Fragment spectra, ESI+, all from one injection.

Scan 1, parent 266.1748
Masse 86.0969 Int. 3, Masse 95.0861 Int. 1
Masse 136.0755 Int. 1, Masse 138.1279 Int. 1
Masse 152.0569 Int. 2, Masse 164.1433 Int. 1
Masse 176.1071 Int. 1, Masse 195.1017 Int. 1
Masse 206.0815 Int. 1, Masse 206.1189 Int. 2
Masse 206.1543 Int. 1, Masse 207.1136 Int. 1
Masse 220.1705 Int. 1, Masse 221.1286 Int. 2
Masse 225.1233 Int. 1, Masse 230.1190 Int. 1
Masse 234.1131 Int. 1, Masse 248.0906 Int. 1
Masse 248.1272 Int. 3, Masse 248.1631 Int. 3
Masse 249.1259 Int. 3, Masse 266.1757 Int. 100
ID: Tentative composition C15H24NO3+. Eluted at 2.0 min.

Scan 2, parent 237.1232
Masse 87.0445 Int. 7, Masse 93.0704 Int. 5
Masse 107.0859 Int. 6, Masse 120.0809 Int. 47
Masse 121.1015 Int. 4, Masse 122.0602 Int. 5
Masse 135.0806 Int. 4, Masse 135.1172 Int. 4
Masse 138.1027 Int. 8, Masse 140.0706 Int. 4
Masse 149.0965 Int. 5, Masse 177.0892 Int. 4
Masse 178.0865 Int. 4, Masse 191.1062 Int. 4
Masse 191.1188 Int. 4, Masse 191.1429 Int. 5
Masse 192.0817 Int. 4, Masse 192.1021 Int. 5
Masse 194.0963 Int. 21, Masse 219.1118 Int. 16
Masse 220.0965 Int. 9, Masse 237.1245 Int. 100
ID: Ion C12H17N2O3+, likely [M+H]+ of C12H16N2O3; structure open. Eluted at 2.0 min.
Peak formulas, by exact mass: 237.1245: C12H17N2O3+ (precursor); 220.0965: C12H14NO3+; 192.1021: C11H14NO2+; 191.1188: C11H15N2O+; 178.0865: C10H12NO2+; 149.0965: C10H13O+; 140.0706: C7H10NO2+; 135.1172: C10H15+; 135.0806: C9H11O+; 122.0602: C7H8NO+; 121.1015: C9H13+; 120.0809: C8H10N+; 107.0859: C8H11+; 93.0704: C7H9+; 87.0445: C4H7O2+

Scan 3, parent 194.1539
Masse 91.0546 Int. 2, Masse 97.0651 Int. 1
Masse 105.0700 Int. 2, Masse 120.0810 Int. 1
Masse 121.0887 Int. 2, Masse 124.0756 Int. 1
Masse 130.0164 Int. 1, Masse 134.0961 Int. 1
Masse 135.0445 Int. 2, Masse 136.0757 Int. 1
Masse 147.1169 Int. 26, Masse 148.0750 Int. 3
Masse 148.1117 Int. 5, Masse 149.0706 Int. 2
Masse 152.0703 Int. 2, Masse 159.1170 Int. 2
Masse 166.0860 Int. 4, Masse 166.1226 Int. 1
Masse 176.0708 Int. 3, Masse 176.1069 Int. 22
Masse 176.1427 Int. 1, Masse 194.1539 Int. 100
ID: Ion C12H20NO+, likely [M+H]+ of C12H19NO; structure open. Eluted at 2.0 min.
Peak formulas, by exact mass: 194.1539: C12H20NO+ (precursor); 166.1226: C10H16NO+; 159.1170: C12H15+; 148.1117: C10H14N+; 147.1169: C11H15+; 134.0961: C9H12N+; 120.0810: C8H10N+; 105.0700: C8H9+; 91.0546: C7H7+

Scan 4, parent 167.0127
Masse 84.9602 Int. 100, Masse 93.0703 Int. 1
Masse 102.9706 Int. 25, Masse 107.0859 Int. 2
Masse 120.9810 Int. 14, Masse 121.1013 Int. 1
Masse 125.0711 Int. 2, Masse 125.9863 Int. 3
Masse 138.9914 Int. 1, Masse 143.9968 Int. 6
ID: Reads as inorganic or metal-containing ion. Eluted at 2.0 min.

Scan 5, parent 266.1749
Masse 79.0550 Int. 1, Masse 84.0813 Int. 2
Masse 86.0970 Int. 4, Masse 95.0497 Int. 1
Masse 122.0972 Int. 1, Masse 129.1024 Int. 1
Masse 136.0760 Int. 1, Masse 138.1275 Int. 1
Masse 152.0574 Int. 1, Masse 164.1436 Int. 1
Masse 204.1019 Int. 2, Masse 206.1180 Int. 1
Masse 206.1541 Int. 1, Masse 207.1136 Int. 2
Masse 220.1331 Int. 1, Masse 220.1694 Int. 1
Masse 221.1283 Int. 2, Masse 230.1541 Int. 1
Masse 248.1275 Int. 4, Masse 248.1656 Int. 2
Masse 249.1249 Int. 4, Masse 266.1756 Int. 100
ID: Ion C15H24NO3+, likely [M+H]+ of C15H23NO3; structure open. Eluted at 2.1 min.
Peak formulas, by exact mass: 266.1756: C15H24NO3+ (precursor); 248.1656: C15H22NO2+; 230.1541: C15H20NO+; 220.1694: C14H22NO+; 220.1331: C13H18NO2+; 206.1541: C13H20NO+; 206.1180: C12H16NO2+; 204.1019: C12H14NO2+; 164.1436: C11H18N+; 138.1275: C9H16N+; 136.0760: C8H10NO+; 122.0972: C8H12N+; 95.0497: C6H7O+; 86.0970: C5H12N+; 84.0813: C5H10N+; 79.0550: C6H7+
Structure candidates for C15H23NO3 [M+H]+, most likely first: CC12CCC(C(=O)N3CCCCC3)(OC1=O)C2(C)C 14%; none of these 86%

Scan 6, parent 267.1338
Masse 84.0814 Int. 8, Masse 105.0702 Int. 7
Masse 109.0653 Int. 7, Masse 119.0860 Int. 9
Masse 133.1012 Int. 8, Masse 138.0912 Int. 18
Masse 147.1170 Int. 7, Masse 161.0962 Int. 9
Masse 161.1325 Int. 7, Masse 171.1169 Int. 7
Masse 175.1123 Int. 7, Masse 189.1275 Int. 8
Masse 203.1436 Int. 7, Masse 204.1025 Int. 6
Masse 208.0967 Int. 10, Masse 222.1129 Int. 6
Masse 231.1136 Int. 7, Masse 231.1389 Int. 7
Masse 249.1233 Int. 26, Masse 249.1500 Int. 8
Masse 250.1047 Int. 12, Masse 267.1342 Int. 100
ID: Tentative composition C13H19N2O4+. Eluted at 2.1 min.
Peak formulas, by exact mass: 267.1342: C13H19N2O4+ (precursor); 249.1233: C13H17N2O3+; 231.1136: C13H15N2O2+; 222.1129: C12H16NO3+; 208.0967: C11H14NO3+; 204.1025: C12H14NO2+; 175.1123: C12H15O+; 161.1325: C12H17+; 161.0962: C11H13O+; 147.1170: C11H15+; 138.0912: C8H12NO+; 119.0860: C9H11+; 109.0653: C7H9O+; 105.0702: C8H9+; 84.0814: C5H10N+

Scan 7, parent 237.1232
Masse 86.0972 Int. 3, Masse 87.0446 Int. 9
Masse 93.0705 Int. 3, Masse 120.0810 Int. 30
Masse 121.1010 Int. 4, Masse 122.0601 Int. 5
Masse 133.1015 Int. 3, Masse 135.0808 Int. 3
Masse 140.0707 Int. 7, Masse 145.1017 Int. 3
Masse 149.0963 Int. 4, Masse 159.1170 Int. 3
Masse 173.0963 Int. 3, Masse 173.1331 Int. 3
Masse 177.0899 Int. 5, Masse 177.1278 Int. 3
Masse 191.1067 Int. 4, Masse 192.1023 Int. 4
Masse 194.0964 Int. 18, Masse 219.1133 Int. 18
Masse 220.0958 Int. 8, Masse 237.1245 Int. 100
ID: Ion C12H17N2O3+, likely [M+H]+ of C12H16N2O3; structure open. Eluted at 2.1 min.
Peak formulas, by exact mass: 237.1245: C12H17N2O3+ (precursor); 219.1133: C12H15N2O2+; 192.1023: C11H14NO2+; 149.0963: C10H13O+; 145.1017: C11H13+; 140.0707: C7H10NO2+; 135.0808: C9H11O+; 122.0601: C7H8NO+; 121.1010: C9H13+; 120.0810: C8H10N+; 93.0705: C7H9+; 87.0446: C4H7O2+; 86.0972: C5H12N+
Structure candidates for C12H16N2O3 [M+H]+, most likely first: Cyclobarbital, CCC1(C2=CCCCC2)C(=O)NC(=O)NC1=O 44%; beta-Ala-Phe, NCCC(=O)NC(Cc1ccccc1)C(=O)O 5%; none of these 51%

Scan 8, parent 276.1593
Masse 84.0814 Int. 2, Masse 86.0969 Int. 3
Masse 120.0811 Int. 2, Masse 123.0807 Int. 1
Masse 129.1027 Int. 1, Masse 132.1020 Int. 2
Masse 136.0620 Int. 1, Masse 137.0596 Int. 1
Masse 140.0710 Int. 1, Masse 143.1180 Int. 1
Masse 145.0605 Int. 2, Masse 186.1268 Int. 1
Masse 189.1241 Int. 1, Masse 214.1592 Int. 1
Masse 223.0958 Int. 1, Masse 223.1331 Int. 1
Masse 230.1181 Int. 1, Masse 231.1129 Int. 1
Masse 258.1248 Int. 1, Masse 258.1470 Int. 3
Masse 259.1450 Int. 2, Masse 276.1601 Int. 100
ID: Ion C16H22NO3+, likely [M+H]+ of C16H21NO3; structure open. Eluted at 2.1 min.
Peak formulas, by exact mass: 276.1601: C16H22NO3+ (precursor); 258.1248: C16H18O3+•; 230.1181: C14H16NO2+; 223.1331: C13H19O3+; 214.1592: C15H20N+; 140.0710: C7H10NO2+; 137.0596: C8H9O2+; 132.1020: C6H14NO2+; 123.0807: C8H11O+; 120.0811: C8H10N+; 86.0969: C5H12N+; 84.0814: C5H10N+

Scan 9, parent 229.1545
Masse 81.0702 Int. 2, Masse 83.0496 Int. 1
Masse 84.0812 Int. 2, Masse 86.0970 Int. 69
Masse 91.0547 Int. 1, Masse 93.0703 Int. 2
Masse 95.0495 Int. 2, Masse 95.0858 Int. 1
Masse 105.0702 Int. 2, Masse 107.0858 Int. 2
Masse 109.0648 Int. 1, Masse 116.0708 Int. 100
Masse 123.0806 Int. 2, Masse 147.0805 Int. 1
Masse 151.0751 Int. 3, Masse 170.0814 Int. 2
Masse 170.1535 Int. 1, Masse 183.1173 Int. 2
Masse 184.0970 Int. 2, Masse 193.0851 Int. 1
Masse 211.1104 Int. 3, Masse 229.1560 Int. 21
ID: Tentatively H-Ile-Pro-OH, CCC(C)C(N)C(=O)N1CCCC1C(=O)O or a related isomer (C11H20N2O3, [M+H]+). Eluted at 2.1 min.
Peak formulas, by exact mass: 229.1560: C11H21N2O3+ (precursor); 116.0708: C5H10NO2+; 86.0970: C5H12N+
Structure candidates for C11H20N2O3 [M+H]+, most likely first: H-Ile-Pro-OH, CCC(C)C(N)C(=O)N1CCCC1C(=O)O 18%; Leucylproline, CC(C)CC(N)C(=O)N1CCCC1C(=O)O 14%; none of these 68%

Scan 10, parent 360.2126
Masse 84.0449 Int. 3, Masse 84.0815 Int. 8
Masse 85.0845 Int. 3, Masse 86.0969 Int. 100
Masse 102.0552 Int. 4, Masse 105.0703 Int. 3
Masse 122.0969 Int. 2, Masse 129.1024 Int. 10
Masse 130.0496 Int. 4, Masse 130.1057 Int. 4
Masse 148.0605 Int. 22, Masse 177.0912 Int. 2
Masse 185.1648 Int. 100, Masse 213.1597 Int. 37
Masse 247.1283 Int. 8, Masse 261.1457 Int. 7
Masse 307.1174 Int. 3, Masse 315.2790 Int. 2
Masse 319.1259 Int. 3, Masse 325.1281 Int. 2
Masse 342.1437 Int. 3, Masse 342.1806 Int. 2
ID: Tentatively Ile-Val-Glu, CCC(C)C(N)C(=O)NC(C(=O)NC(CCC(=O)O)C(=O)O)C(C)C or a related isomer (C16H29N3O6, [M+H]+). Likely class: Polypeptides. Eluted at 2.1 min.
Peak formulas, by exact mass: 261.1457: C11H21N2O5+; 213.1597: C11H21N2O2+; 185.1648: C10H21N2O+; 148.0605: C5H10NO4+; 129.1024: C6H13N2O+; 86.0969: C5H12N+; 84.0815: C5H10N+
Structure candidates for C16H29N3O6 [M+H]+, most likely first: Leu-Val-Glu, CC(C)CC(N)C(=O)NC(C(=O)NC(CCC(=O)O)C(=O)O)C(C)C 18%; Ile-Val-Glu, CCC(C)C(N)C(=O)NC(C(=O)NC(CCC(=O)O)C(=O)O)C(C)C 9%; Val-Leu-Glu, CC(C)CC(NC(=O)C(N)C(C)C)C(=O)NC(CCC(=O)O)C(=O)O 4%; none of these 69%

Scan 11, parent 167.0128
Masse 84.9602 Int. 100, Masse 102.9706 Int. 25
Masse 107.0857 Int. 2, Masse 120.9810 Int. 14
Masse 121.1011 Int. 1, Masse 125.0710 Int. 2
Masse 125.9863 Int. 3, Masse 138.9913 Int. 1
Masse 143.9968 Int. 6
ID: Reads as inorganic or metal-containing ion. Eluted at 2.1 min.

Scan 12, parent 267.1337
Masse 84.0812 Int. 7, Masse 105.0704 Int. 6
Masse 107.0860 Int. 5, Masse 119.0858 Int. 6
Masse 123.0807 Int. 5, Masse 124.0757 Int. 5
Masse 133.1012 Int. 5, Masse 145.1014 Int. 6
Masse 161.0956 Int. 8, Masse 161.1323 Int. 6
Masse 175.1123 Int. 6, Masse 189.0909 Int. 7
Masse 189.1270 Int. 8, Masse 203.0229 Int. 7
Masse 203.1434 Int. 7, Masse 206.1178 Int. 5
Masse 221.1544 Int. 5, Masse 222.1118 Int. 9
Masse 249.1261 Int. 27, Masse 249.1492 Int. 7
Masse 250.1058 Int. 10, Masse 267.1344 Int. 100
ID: The ion is C13H19N2O4+. This scan alone may not settle the call. Eluted at 2.2 min.
Peak formulas, by exact mass: 267.1344: C13H19N2O4+ (precursor); 206.1178: C12H16NO2+; 189.0909: C12H13O2+; 175.1123: C12H15O+; 161.1323: C12H17+; 161.0956: C11H13O+; 145.1014: C11H13+; 124.0757: C7H10NO+; 123.0807: C8H11O+; 119.0858: C9H11+; 107.0860: C8H11+; 105.0704: C8H9+; 84.0812: C5H10N+

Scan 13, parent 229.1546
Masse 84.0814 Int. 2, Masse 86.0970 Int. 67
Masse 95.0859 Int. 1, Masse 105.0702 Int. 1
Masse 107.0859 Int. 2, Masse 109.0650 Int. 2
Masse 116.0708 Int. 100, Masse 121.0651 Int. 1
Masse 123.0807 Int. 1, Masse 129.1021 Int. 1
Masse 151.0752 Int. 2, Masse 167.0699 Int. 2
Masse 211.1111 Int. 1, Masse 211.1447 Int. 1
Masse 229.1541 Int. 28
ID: Tentatively H-Ile-Pro-OH, CCC(C)C(N)C(=O)N1CCCC1C(=O)O or a related isomer (C11H20N2O3, [M+H]+). Eluted at 2.2 min.
Peak formulas, by exact mass: 229.1541: C11H21N2O3+ (precursor); 116.0708: C5H10NO2+; 86.0970: C5H12N+
Structure candidates for C11H20N2O3 [M+H]+, most likely first: H-Ile-Pro-OH, CCC(C)C(N)C(=O)N1CCCC1C(=O)O 18%; Leucylproline, CC(C)CC(N)C(=O)N1CCCC1C(=O)O 14%; none of these 68%

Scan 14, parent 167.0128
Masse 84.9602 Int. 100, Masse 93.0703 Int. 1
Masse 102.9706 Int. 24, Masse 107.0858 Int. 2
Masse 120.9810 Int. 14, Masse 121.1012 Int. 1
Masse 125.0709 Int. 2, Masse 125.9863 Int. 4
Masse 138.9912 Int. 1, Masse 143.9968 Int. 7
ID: Reads as inorganic or metal-containing ion. Eluted at 2.2 min.

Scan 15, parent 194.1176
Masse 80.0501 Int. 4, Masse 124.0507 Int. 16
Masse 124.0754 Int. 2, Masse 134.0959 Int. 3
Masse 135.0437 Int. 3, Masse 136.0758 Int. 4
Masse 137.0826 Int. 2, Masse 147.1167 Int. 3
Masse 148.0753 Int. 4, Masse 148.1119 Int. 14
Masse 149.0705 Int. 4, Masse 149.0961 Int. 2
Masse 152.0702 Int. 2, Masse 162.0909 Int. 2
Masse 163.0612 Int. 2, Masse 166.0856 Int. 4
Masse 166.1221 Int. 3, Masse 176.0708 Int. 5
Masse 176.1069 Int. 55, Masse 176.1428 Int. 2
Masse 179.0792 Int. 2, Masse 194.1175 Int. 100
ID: Ion C11H16NO2+, likely [M+H]+ of C11H15NO2; structure open. Eluted at 2.2 min.
Peak formulas, by exact mass: 194.1175: C11H16NO2+ (precursor); 176.1069: C11H14NO+; 166.1221: C10H16NO+; 152.0702: C8H10NO2+; 148.1119: C10H14N+; 148.0753: C9H10NO+; 136.0758: C8H10NO+; 135.0437: C8H7O2+; 134.0959: C9H12N+; 80.0501: C5H6N+

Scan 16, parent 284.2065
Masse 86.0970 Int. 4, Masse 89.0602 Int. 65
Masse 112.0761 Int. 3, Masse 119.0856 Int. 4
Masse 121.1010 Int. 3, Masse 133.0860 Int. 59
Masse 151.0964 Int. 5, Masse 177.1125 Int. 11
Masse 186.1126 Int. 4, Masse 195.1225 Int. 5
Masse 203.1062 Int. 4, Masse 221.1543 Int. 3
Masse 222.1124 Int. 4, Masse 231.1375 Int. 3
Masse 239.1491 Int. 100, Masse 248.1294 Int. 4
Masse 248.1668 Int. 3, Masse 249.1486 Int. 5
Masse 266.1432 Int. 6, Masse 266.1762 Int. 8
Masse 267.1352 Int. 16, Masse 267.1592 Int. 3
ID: Ion C12H30NO6+, likely [M+NH4]+ of C12H26O6; structure open. Eluted at 2.3 min.
Peak formulas, by exact mass: 239.1491: C10H23O6+; 195.1225: C8H19O5+; 186.1126: C9H16NO3+; 151.0964: C6H15O4+; 119.0856: C9H11+; 89.0602: C4H9O2+
Structure candidates for C12H26O6 [M+NH4]+, most likely first: 3,6,9,12,15-Pentaoxaheptadecan-1-ol, CCOCCOCCOCCOCCOCCO 41%; none of these 59%

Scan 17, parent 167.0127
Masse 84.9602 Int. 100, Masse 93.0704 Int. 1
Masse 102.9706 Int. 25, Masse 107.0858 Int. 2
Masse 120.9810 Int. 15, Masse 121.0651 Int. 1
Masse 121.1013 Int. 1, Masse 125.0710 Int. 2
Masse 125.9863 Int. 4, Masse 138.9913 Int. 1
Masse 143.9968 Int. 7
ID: Reads as inorganic or metal-containing ion. Eluted at 2.3 min.

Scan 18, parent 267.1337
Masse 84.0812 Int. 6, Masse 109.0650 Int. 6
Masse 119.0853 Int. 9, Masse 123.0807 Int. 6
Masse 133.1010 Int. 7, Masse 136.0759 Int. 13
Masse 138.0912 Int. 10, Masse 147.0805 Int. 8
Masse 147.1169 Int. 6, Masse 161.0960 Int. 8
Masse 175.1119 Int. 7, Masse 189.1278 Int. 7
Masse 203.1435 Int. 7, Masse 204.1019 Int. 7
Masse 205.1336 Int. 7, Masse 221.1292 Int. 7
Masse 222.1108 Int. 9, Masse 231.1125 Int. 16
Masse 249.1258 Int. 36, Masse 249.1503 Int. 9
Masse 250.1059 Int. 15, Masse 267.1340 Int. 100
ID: Tentative composition C13H19N2O4+. Eluted at 2.3 min.
Peak formulas, by exact mass: 267.1340: C13H19N2O4+ (precursor); 231.1125: C13H15N2O2+; 221.1292: C12H17N2O2+; 205.1336: C12H17N2O+; 204.1019: C12H14NO2+; 175.1119: C12H15O+; 161.0960: C11H13O+; 147.1169: C11H15+; 147.0805: C10H11O+; 138.0912: C8H12NO+; 136.0759: C8H10NO+; 123.0807: C8H11O+; 119.0853: C9H11+; 109.0650: C7H9O+; 84.0812: C5H10N+

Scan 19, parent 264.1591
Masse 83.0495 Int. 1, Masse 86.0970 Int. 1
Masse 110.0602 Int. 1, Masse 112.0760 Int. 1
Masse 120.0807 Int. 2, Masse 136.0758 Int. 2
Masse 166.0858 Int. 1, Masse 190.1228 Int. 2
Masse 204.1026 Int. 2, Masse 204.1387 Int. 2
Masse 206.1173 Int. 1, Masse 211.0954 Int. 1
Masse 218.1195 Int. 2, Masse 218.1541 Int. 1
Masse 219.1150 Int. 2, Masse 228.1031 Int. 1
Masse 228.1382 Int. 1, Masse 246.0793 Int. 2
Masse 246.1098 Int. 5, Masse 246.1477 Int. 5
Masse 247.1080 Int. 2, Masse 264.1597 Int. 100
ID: Ion C15H22NO3+, likely [M+H]+ of C15H21NO3; structure open. Eluted at 2.4 min.
Peak formulas, by exact mass: 264.1597: C15H22NO3+ (precursor); 228.1382: C15H18NO+; 218.1541: C14H20NO+; 206.1173: C12H16NO2+; 204.1387: C13H18NO+; 204.1026: C12H14NO2+; 190.1228: C12H16NO+; 166.0858: C9H12NO2+; 136.0758: C8H10NO+; 120.0807: C8H10N+; 112.0760: C6H10NO+; 110.0602: C6H8NO+; 86.0970: C5H12N+; 83.0495: C5H7O+

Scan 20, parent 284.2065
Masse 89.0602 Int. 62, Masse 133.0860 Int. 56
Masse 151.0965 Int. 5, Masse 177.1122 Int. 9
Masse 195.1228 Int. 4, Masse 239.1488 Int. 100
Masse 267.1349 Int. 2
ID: Tentatively 3,6,9,12,15-Pentaoxaheptadecan-1-ol, CCOCCOCCOCCOCCOCCO (C12H26O6, [M+NH4]+). Eluted at 2.4 min.
Peak formulas, by exact mass: 239.1488: C10H23O6+; 195.1228: C8H19O5+; 151.0965: C6H15O4+; 89.0602: C4H9O2+
Structure candidates for C12H26O6 [M+NH4]+, most likely first: 3,6,9,12,15-Pentaoxaheptadecan-1-ol, CCOCCOCCOCCOCCOCCO 55%; none of these 45%

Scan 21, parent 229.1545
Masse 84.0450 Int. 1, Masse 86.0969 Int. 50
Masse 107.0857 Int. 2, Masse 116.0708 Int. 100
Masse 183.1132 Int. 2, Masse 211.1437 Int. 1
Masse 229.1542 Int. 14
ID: Tentatively H-Ile-Pro-OH, CCC(C)C(N)C(=O)N1CCCC1C(=O)O or a related isomer (C11H20N2O3, [M+H]+). Eluted at 2.4 min.
Peak formulas, by exact mass: 229.1542: C11H21N2O3+ (precursor); 116.0708: C5H10NO2+; 86.0969: C5H12N+
Structure candidates for C11H20N2O3 [M+H]+, most likely first: H-Ile-Pro-OH, CCC(C)C(N)C(=O)N1CCCC1C(=O)O 18%; Leucylproline, CC(C)CC(N)C(=O)N1CCCC1C(=O)O 14%; none of these 68%

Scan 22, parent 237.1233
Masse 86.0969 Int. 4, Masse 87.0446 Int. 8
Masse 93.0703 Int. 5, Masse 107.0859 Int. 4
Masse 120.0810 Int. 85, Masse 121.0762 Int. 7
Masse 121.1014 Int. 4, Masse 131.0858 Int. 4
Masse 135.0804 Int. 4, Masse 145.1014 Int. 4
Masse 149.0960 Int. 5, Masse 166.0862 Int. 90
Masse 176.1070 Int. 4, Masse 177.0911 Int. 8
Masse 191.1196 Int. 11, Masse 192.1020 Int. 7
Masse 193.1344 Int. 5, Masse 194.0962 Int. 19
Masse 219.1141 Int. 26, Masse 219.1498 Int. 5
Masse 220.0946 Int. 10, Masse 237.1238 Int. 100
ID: Tentatively Ala-phe, CC(N)C(=O)NC(Cc1ccccc1)C(=O)O or a related isomer (C12H16N2O3, [M+H]+). Eluted at 2.4 min.
Peak formulas, by exact mass: 237.1238: C12H17N2O3+ (precursor); 219.1141: C12H15N2O2+; 193.1344: C11H17N2O+; 192.1020: C11H14NO2+; 177.0911: C11H13O2+; 176.1070: C11H14NO+; 166.0862: C9H12NO2+; 149.0960: C10H13O+; 145.1014: C11H13+; 135.0804: C9H11O+; 131.0858: C10H11+; 121.1014: C9H13+; 121.0762: C7H9N2+; 120.0810: C8H10N+; 107.0859: C8H11+; 93.0703: C7H9+; 87.0446: C4H7O2+; 86.0969: C5H12N+

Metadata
Source given for the study: environmental samples
Acquired on: Q Exactive
Study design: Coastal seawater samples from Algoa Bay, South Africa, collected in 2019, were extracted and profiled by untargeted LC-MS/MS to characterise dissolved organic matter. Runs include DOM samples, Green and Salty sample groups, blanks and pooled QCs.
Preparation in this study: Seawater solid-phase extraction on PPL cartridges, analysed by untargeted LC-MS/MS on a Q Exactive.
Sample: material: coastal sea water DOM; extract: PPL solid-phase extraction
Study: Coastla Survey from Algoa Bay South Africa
